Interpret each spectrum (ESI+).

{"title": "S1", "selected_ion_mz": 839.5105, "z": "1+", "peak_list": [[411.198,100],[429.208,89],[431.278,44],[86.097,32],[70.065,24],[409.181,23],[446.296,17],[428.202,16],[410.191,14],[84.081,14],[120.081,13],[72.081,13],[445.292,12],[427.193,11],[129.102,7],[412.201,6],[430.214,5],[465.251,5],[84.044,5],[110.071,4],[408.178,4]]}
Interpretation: By mass alone: 129.102 C6H13N2O+, 120.081 C8H10N+, 86.097 C5H12N+, 84.081 C5H10N+, 72.081 C4H10N+, 70.065 C4H8N+. Often a marker: 86.097 (leucine or isoleucine immonium), 70.065 (proline immonium); isomers are possible. No formula scored well. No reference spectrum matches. RT 5.7 min.

{"title": "S2", "selected_ion_mz": 860.3100, "z": "1+", "peak_list": [[204.087,100,"C8H14NO5+"],[126.055,53,"C6H8NO2+"],[138.055,51,"C7H8NO2+"],[186.076,47,"C8H12NO4+"],[144.066,43,"C6H10NO3+"],[86.097,36,"C5H12N+"],[70.065,34,"C4H8N+"],[274.092,29,"C11H16NO7+"],[168.066,21,"C8H10NO3+"],[72.081,17,"C4H10N+"],[84.045,17,"C4H6NO+"],[120.081,15,"C8H10N+"],[60.045,14,"C2H6NO+"],[167.034,14,"C8H7O4+"],[84.081,5,"C5H10N+"],[96.044,5,"C5H6NO+"],[98.060,5,"C5H8NO+"],[129.103,5,"C6H13N2O+"],[613.926,5],[292.101,4],[321.254,4,"C19H33N2O2+"]]}
Interpretation: [M+H-H2O]+ of C33H55N3O24; a weak lead is CC(=O)NC1C(OCC2OC(O)C(NC(C)=O)C(OC3OC(COC4(C(=O)O)CC(O)C(NC(C)=O)C(C(O)C(O)CO)O4)C(O)C(O)C3O)C2O)OC(CO)C(O)C1O or something close to it. Class: Organooxygen compounds. Confidence 0.51. RT 5.6 min.

{"title": "S3", "selected_ion_mz": 337.2731, "z": "1+", "peak_list": [[337.276,100,"precursor"],[95.086,81,"C7H11+"],[81.070,80,"C6H9+"],[67.055,52,"C5H7+"],[109.101,48,"C8H13+"],[69.070,42,"C5H9+"],[83.086,32,"C6H11+"],[57.034,25,"C3H5O+"],[123.117,23,"C9H15+"],[93.070,22,"C7H9+"],[55.055,21,"C4H7+"],[97.101,20,"C7H13+"],[209.133,19],[121.101,19,"C9H13+"],[263.237,18,"C18H31O+ (C3H6O2 lost)"],[107.086,16,"C8H11+"],[79.054,14,"C6H7+"],[133.101,13,"C10H13+"],[135.117,11,"C10H15+"],[319.241,10],[149.133,10,"C11H17+"],[105.070,10,"C8H9+"],[119.086,10,"C9H11+"],[245.226,9,"C18H29+ (C3H8O3 lost)"],[147.117,9,"C11H15+"],[91.054,9,"C7H7+"],[161.133,8,"C12H17+"],[227.143,8]]}
Interpretation: Likely the lipid MG 18:2 (C21H38O4, [M+H-H2O]+). Confidence 0.70. RT 5.8 min.

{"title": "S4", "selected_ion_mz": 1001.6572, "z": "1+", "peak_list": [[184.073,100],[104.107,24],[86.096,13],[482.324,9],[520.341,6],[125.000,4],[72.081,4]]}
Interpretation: By mass alone: 104.107 C5H14NO+, 86.096 C5H12N+. Often a marker: 104.107 (choline); isomers are possible. No formula scored well. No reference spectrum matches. RT 5.9 min.

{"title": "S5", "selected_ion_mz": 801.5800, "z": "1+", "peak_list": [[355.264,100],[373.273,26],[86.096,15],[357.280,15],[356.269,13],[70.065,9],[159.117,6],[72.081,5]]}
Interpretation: By mass alone: 159.117 C12H15+, 86.096 C5H12N+, 70.065 C4H8N+. No formula scored well. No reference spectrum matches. RT 5.6 min.

{"title": "S6", "selected_ion_mz": 400.2803, "z": "1+", "peak_list": [[133.061,100,"C4H9N2O3+"],[87.055,29,"C3H7N2O+"],[95.086,8,"C7H11+"],[211.206,8,"C14H27O+"],[173.056,7,"C6H9N2O4+"],[109.101,6,"C8H13+"],[268.227,5,"C16H30NO2+"],[161.133,5,"C12H17+"],[135.117,5,"C10H15+"],[74.024,4,"C2H4NO2+"],[240.233,4,"C15H30NO+"],[81.070,4,"C6H9+"]]}
Interpretation: [M+H]+ of C20H37N3O5; a weak lead is CCCCCCCCCCCCCC(=O)NCC(=O)NC(CC(N)=O)C(=O)O or something close to it. Confidence 0.67. RT 5.7 min.
Possible structures for C20H37N3O5 [M+H]+ (probability): 0.67 CCCCCCCCCCCCCC(=O)NCC(=O)NC(CC(N)=O)C(=O)O; 0.33 not listed

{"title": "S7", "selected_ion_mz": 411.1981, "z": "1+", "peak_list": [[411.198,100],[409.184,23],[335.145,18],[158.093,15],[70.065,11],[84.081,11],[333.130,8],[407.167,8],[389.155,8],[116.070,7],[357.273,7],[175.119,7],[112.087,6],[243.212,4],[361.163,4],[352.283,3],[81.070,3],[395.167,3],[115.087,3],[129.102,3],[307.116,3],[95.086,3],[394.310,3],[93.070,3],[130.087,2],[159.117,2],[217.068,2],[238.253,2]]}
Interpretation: By mass alone: 159.117 C12H15+, 158.093 C6H12N3O2+, 130.087 C6H12NO2+, 129.102 C6H13N2O+, 116.070 C5H10NO2+, 115.087 C5H11N2O+, 112.087 C5H10N3+, 95.086 C7H11+, 93.070 C7H9+, 84.081 C5H10N+, 81.070 C6H9+, 70.065 C4H8N+. Often a marker: 84.081 (lysine or pipecolate immonium), 70.065 (proline immonium); isomers are possible. No formula scored well. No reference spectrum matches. RT 5.7 min.

{"title": "S8", "selected_ion_mz": 1109.6539, "z": "1+", "peak_list": [[146.982,100,"C2H5NaO4P+"],[86.097,48,"C5H12N+"],[507.248,23],[566.323,21],[542.324,11],[104.107,10,"C5H14NO+"],[531.248,9],[590.322,8],[483.249,8],[337.274,7],[383.257,7],[95.086,5,"C7H11+"],[81.070,5,"C6H9+"],[67.055,5,"C5H7+"],[93.070,4,"C7H9+"],[91.054,4,"C7H7+"],[407.255,4],[79.054,4,"C6H7+"]]}
Interpretation: Ion formula probably C56H100N2NaO14P2+. Confidence 0.85. RT 5.9 min.

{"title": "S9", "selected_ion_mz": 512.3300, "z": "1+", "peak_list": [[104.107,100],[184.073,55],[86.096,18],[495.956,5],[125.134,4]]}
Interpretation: By mass alone: 104.107 C5H14NO+, 86.096 C5H12N+. Often a marker: 104.107 (choline); isomers are possible. No formula scored well. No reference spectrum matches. RT 5.7 min.

{"title": "S10", "selected_ion_mz": 566.3200, "z": "1+", "peak_list": [[146.982,100,"C2H5NaO4P+"],[184.073,50],[86.097,49,"C5H12N+"],[104.107,39,"C5H14NO+"],[507.249,12,"C25H41NaO7P+ (C3H9N lost)"],[241.260,7],[361.275,7,"C23H37O3+"],[161.056,6],[458.197,6],[95.085,6,"C7H11+"],[67.993,5]]}
Interpretation: Likely the lipid LPC 20:4 (C28H50NO7P, [M+Na]+). This scan alone may not settle the call. Confidence 0.79. RT 5.8 min.

{"title": "S11", "selected_ion_mz": 1085.6536, "z": "1+", "peak_list": [[146.982,100,"C2H5NaO4P+"],[86.097,43,"C5H12N+"],[542.322,22],[483.248,20],[566.322,18],[507.249,16],[337.274,11],[104.107,8,"C5H14NO+"],[383.257,6],[95.086,5,"C7H11+"],[81.070,5,"C6H9+"],[184.073,4]]}
Interpretation: Tentatively the lipid LPC 19:3 (C27H50NO7P, [2M+Na]+). This ion alone may not settle the call. Confidence 0.66. RT 5.9 min.

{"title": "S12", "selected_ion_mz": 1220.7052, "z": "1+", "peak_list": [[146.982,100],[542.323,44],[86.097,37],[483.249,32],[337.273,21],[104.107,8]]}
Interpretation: By mass alone: 104.107 C5H14NO+, 86.097 C5H12N+. Often a marker: 86.097 (leucine or isoleucine immonium); isomers are possible. No formula scored well. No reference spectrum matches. RT 5.9 min.

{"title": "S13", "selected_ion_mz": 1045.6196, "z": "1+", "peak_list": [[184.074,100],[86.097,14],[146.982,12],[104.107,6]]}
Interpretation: By mass alone: 104.107 C5H14NO+, 86.097 C5H12N+. No formula scored well. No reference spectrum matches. RT 5.9 min.

{"title": "S14", "selected_ion_mz": 767.5826, "z": "1+", "peak_list": [[357.279,100,"C24H37O2+"],[339.269,15,"C24H35O+"],[215.180,15,"C16H23+"],[358.283,11],[135.117,11,"C10H15+"],[221.155,9,"C14H21O2+"],[81.070,9,"C6H9+"],[149.132,8,"C11H17+"],[95.085,8,"C7H11+"],[86.097,8],[195.138,7,"C12H19O2+"],[107.086,7,"C8H11+"],[321.258,7,"C24H33+"],[161.133,7,"C12H17+"],[247.169,7,"C16H23O2+"],[109.101,7,"C8H13+"],[163.148,6,"C12H19+"],[175.148,6,"C13H19+"],[121.101,6,"C9H13+"],[70.065,6],[243.210,6,"C18H27+"],[201.164,6,"C15H21+"],[147.117,5,"C11H15+"],[133.101,5,"C10H13+"],[275.200,5,"C18H27O2+"],[261.184,5,"C17H25O2+"]]}
Interpretation: [M+H]+ of C48H78O7; a weak lead is CC(CCC(=O)OC1CCC2(C)C(CCC3C2CC(O)C2(C)C(C(C)CCC(=O)O)CCC32)C1)C1CCC2C3CCC4CC(O)CCC4(C)C3CC(O)C12C or something close to it. Class: Steroids and steroid derivatives. Confidence 0.51. RT 5.7 min.

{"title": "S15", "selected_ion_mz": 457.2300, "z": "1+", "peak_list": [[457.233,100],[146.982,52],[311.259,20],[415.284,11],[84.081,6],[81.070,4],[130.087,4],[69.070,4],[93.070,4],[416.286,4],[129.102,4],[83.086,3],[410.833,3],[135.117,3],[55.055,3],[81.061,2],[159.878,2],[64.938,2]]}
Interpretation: By mass alone: 135.117 C10H15+, 130.087 C6H12NO2+, 129.102 C6H13N2O+, 93.070 C7H9+, 84.081 C5H10N+, 83.086 C6H11+, 81.070 C6H9+, 69.070 C5H9+. No formula scored well. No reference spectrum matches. RT 5.7 min.

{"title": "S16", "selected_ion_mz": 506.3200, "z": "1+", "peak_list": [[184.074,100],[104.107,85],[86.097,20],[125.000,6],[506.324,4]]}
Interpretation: By mass alone: 104.107 C5H14NO+, 86.097 C5H12N+. Often a marker: 104.107 (choline); isomers are possible. No formula scored well. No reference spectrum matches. RT 5.7 min.

{"title": "S17", "selected_ion_mz": 564.3061, "z": "1+", "peak_list": [[146.982,100,"C2H5NaO4P+"],[86.097,41,"C5H12N+"],[505.233,31,"C25H39NaO7P+ (C3H9N lost)"],[381.240,18],[91.054,8,"C7H7+"],[93.070,8,"C7H9+"],[67.055,8,"C5H7+"],[79.054,7,"C6H7+"],[104.107,7,"C5H14NO+"],[81.070,7,"C6H9+"],[359.258,7,"C23H35O3+"],[95.086,6,"C7H11+"],[564.306,6,"precursor"],[131.085,6,"C10H11+"],[119.086,5,"C9H11+"],[105.070,4,"C8H9+"]]}
Interpretation: Likely the lipid LPC 20:5 (C28H48NO7P, [M+Na]+). Confidence 0.81. RT 5.6 min.

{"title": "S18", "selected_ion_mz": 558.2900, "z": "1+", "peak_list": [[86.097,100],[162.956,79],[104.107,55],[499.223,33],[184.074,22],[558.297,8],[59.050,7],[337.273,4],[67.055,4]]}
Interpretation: By mass alone: 104.107 C5H14NO+, 86.097 C5H12N+, 59.050 C3H7O+. Often a marker: 104.107 (choline); isomers are possible. No formula scored well. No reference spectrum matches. RT 5.9 min.

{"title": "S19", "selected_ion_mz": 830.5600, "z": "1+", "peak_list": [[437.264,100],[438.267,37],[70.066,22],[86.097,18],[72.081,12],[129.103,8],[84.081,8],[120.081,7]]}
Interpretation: By mass alone: 129.103 C6H13N2O+, 120.081 C8H10N+, 86.097 C5H12N+, 84.081 C5H10N+, 72.081 C4H10N+, 70.066 C4H8N+. Often a marker: 86.097 (leucine or isoleucine immonium), 70.066 (proline immonium); isomers are possible. No formula scored well. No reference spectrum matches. RT 5.6 min.

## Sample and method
Source: Mus musculus
Instrument: Q Exactive
Study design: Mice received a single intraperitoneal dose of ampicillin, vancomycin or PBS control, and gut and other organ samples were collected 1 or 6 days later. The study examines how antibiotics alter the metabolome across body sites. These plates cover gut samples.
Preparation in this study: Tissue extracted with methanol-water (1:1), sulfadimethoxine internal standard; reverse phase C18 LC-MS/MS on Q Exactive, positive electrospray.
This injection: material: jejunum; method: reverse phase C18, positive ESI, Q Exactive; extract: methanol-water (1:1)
Title: ABX 3D Mouse Plates 1-16
